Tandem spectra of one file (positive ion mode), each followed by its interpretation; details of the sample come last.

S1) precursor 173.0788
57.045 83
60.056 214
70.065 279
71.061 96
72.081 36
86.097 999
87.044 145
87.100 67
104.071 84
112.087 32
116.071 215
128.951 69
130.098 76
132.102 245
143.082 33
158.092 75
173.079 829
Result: Low-mass fragments fit 116.071 C5H10NO2+, 104.071 C4H10NO2+, 71.061 C3H7N2+, 70.065 C4H8N+, 57.045 C2H5N2+. Commonly read as 70.065 (proline immonium), though other structures fit. No confident formula. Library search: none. tR 0.4 min.

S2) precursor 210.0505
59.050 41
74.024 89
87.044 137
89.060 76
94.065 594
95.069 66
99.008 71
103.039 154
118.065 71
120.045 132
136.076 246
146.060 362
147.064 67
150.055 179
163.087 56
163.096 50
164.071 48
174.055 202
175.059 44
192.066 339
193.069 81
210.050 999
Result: Low-mass fragments fit 103.039 C4H7O3+, 99.008 C4H3O3+, 89.060 C4H9O2+, 87.044 C4H7O2+, 74.024 C2H4NO2+, 59.050 C3H7O+. No confident formula. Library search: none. tR 0.5 min.

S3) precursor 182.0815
69.034 512 C4H5O+
83.049 105 C5H7O+ (C4H5NO2 lost)
85.029 86 C4H5O2+ (C5H7NO lost)
91.054 62 C7H7+ benzyl/tropylium
99.044 76 C5H7O2+ (C4H5NO lost)
111.044 57 C6H7O2+ (C3H5NO lost)
113.964 584
119.049 205 C8H7O+ (CH5NO2 lost)
123.044 392 C7H7O2+ (C2H5NO lost)
125.021 54
129.055 77 C6H9O3+ (C3H3N lost)
131.975 110
136.076 999 C8H10NO+ tyrosine immonium
137.046 583
137.079 108
141.959 134
147.044 223 C9H7O2+ (H2O + NH3 lost)
147.065 65
159.013 231
159.969 75
165.055 454 C9H9O3+ (NH3 lost)
182.082 175 C9H12NO3+ (precursor)
Result: [M+H]+ of C9H11NO3, probably Tyrosine, NC(Cc1ccc(O)cc1)C(=O)O. Estimated probability 0.90. tR 0.3 min.
Possible structures for C9H11NO3 [M+H]+ (probability): 90% Tyrosine, NC(Cc1ccc(O)cc1)C(=O)O; 10% none of these

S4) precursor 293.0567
204.009 371 C8H7NNaO2S+ (C3H7NO2 lost)
248.035 999 C10H11NNaO3S+ (CH3NO lost)
249.039 124
276.030 52 C11H11NNaO4S+ (NH3 lost)
293.057 556 C11H14N2NaO4S+ (precursor)
Result: [M+Na]+ of C11H14N2O4S, probably 3-(Cystein-S-yl)paracetamol, CC(=O)Nc1ccc(O)c(SCC(N)C(=O)O)c1. Estimated probability 0.74. tR 0.5 min.
Possible structures for C11H14N2O4S [M+Na]+ (probability): 74% 3-(Cystein-S-yl)paracetamol, CC(=O)Nc1ccc(O)c(SCC(N)C(=O)O)c1; 26% none of these

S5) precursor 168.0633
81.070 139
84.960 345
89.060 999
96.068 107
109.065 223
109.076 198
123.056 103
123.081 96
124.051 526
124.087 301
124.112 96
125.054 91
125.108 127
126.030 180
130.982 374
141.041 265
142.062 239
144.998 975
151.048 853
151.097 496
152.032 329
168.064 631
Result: The ion is C6H11NNaO3+. Another ion of the same compound would help confirm this. tR 0.4 min.

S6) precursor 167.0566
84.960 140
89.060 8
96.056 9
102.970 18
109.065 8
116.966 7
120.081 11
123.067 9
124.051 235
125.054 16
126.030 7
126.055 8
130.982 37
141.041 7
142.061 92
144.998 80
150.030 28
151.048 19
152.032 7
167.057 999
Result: C6H7N4O2+; most likely C6H6N4O2 as [M+H]+. No structure assigned. tR 0.4 min.

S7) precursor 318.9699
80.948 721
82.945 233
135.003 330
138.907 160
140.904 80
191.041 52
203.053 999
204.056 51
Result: Reads as inorganic or metal-containing ion. A better scan would help confirm this. Estimated probability 0.78. tR 0.3 min.

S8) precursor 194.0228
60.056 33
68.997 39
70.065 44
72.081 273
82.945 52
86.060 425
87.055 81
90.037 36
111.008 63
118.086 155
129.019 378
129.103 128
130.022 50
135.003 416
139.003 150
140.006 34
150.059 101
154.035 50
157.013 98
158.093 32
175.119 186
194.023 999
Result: Low-mass fragments fit 129.019 C5H5O4+, 87.055 C3H7N2O+, 86.060 C4H8NO+, 70.065 C4H8N+. No confident formula. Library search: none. tR 0.3 min.

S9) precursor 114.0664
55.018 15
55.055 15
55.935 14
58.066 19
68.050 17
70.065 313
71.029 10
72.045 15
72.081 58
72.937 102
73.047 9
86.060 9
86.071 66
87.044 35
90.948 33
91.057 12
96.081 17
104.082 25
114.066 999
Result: The ion is C4H8N3O+. tR 0.5 min.

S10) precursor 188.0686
59.050 26 C3H7O+
84.081 30 C5H10N+
84.960 28
85.029 148 C4H5O2+
96.045 18 C5H6NO+ (C4H5NaO lost)
103.054 40 C8H7+ (CH4NNaO2 lost)
107.049 46 C7H7O+ (C2H4NNaO lost)
113.024 18 C6H4NNa+•
114.055 168 C5H8NO2+ (C4H3Na lost)
125.060 19 C7H9O2+ (C2H2NNa lost)
128.071 18 C6H10NO2+ (C3HNa lost)
131.050 64 C9H7O+ (H4NNaO lost)
144.081 21
144.113 26
161.049 43
162.091 24
170.118 77
171.065 34 C9H10NNaO+•
171.114 15
171.121 15
179.060 26
188.069 999 C9H11NNaO2+ (precursor)
Result: [M+Na]+ of C9H11NO2, probably Phenylalanine, NC(Cc1ccccc1)C(=O)O. Another ion of the same compound would help confirm this. Estimated probability 0.77. tR 0.5 min.

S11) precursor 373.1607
104.993 76
116.993 57 C2HN2O4+
152.071 999 C8H10NO2+
153.074 98
182.082 61 C9H12NO3+
196.035 340
197.038 161
221.003 108
328.103 59 C14H18NO8+ (C2H7N lost)
Result: C16H25N2O8+; most likely C16H21NO8 as [M+NH4]+. No structure assigned. Estimated probability 0.89. tR 0.5 min.
Possible structures for C16H21NO8 [M+NH4]+ (probability): 15% CCOC(=O)C1OC(Oc2ccc(NC(C)=O)cc2)C(O)C(O)C1O (in silico); 7% CC(=O)Nc1ccc(OC2OC(COC(C)=O)C(O)C(O)C2O)cc1; 78% none of these

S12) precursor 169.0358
55.030 9
57.034 8
70.040 12
75.044 8
96.068 33
97.076 14
98.035 22 C3H4N3O+ (C2HNO2 lost)
99.019 12 C3H3N2O2+ (C2H2N2O lost)
105.037 13
109.076 66
124.087 124
125.071 9
126.030 150 C4H4N3O2+ (HNCO lost)
126.103 18
141.041 233 C4H5N4O2+ (CO lost)
142.044 14
150.055 17
151.048 60
152.009 86
152.032 25
169.036 999 C5H5N4O3+ (precursor)
Result: [M+H]+ of C5H4N4O3, probably Uric acid, O=c1[nH]c(=O)c2[nH]c(O)nc2[nH]1. Estimated probability 0.85. tR 0.3 min.
Possible structures for C5H4N4O3 [M+H]+ (probability): 85% Uric acid, O=c1[nH]c(=O)c2[nH]c(O)nc2[nH]1; 4% 2,4-dihydro-1H-pyrazolo[4,3-d]pyrimidine-3,5,7-trione, O=c1[nH]c(=O)c2[nH][nH]c(=O)c2[nH]1; 11% none of these

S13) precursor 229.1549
58.066 12 C3H8N+
60.081 34 C3H10N+ protonated trimethylamine
70.065 67 C4H8N+ pyrrolinium (proline/pyrrolidine immonium)
114.055 10 C5H8NO2+
124.076 16 C7H10NO+
142.087 133 C7H12NO2+ (C4H9NO lost)
143.090 9
170.081 11 C8H12NO3+ (C3H9N lost)
229.155 999 C11H21N2O3+ (precursor)
Result: [M]+ of C11H21N2O3, probably Tmap, CC(C(=O)N1CCCC1C(=O)[O-])[N+](C)(C)C. Estimated probability 0.71. tR 0.4 min.
Possible structures for C11H20N2O3 [M]+ (probability): 71% Tmap, CC(C(=O)N1CCCC1C(=O)[O-])[N+](C)(C)C; 29% none of these

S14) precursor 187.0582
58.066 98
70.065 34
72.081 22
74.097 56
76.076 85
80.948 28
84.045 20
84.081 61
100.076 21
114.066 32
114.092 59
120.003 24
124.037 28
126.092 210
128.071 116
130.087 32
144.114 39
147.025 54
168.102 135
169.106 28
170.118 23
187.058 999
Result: Low-mass fragments fit 114.066 C4H8N3O+, 84.045 C4H6NO+. No confident formula. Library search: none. tR 0.3 min.

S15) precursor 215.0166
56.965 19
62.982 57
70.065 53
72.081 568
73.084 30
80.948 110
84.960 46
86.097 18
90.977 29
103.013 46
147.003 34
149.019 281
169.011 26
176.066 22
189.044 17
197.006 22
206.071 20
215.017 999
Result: Best ion formula, uncertain: C6H8NaO7+. A better scan would help confirm this. tR 0.3 min.

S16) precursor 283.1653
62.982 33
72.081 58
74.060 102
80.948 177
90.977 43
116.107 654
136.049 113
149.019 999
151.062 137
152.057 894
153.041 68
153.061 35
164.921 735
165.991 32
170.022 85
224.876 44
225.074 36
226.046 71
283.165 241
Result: Best ion formula, uncertain: C14H23N2O4+. Another ion of the same compound would help confirm this. tR 0.4 min.

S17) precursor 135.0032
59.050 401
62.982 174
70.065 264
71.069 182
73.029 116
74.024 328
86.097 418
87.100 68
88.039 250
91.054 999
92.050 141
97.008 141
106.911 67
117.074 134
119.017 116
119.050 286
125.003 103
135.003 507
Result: No confident formula. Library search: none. tR 0.5 min.

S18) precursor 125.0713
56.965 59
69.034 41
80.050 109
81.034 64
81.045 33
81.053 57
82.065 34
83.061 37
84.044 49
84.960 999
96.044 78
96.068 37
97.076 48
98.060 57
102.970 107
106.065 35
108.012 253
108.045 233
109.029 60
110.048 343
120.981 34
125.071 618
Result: C6H9N2O+; most likely C6H8N2O as [M+H]+. No structure assigned. tR 0.3 min.

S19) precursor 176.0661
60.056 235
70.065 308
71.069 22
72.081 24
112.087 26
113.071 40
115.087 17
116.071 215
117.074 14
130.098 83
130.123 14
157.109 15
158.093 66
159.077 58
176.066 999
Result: Low-mass fragments fit 113.071 C5H9N2O+. No confident formula. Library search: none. tR 0.4 min.

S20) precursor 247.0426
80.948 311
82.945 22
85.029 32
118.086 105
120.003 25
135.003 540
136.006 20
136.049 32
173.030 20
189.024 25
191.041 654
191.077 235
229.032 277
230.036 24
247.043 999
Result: Best ion formula, uncertain: C7H12NaO8+. The call may need more than this one scan. Some main peaks are unassigned, so the spectrum may be mixed. tR 0.3 min.

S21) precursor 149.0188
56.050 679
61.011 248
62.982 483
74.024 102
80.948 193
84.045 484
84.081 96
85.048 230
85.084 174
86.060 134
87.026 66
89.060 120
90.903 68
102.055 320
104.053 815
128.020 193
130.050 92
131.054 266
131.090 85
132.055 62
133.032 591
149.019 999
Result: Low-mass fragments fit 74.024 C2H4NO2+. No confident formula. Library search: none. tR 0.4 min.

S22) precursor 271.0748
140.017 999 C6H6NOS+
141.020 73
142.013 30
166.032 95 C8H8NOS+
182.027 634 C8H8NO2S+ (piece *Sc1cc(NC(C)=O)ccc1O)
183.031 61
208.043 316 C10H10NO2S+ (CH5NO2 lost)
209.047 35
225.069 52 C10H13N2O2S+ (CH2O2 lost)
254.048 46 C11H12NO4S+ (NH3 lost)
271.075 77 C11H15N2O4S+ (precursor)
Result: [M+H]+ of C11H14N2O4S, probably 3-(Cystein-S-yl)paracetamol, CC(=O)Nc1ccc(O)c(SCC(N)C(=O)O)c1. Likely class: Carboxylic acids and derivatives. Estimated probability 0.76. tR 0.5 min.
Possible structures for C11H14N2O4S [M+H]+ (probability): 76% 3-(Cystein-S-yl)paracetamol, CC(=O)Nc1ccc(O)c(SCC(N)C(=O)O)c1; 24% none of these

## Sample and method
Organism or sample type: Homo sapiens
Instrument: Q Exactive
Study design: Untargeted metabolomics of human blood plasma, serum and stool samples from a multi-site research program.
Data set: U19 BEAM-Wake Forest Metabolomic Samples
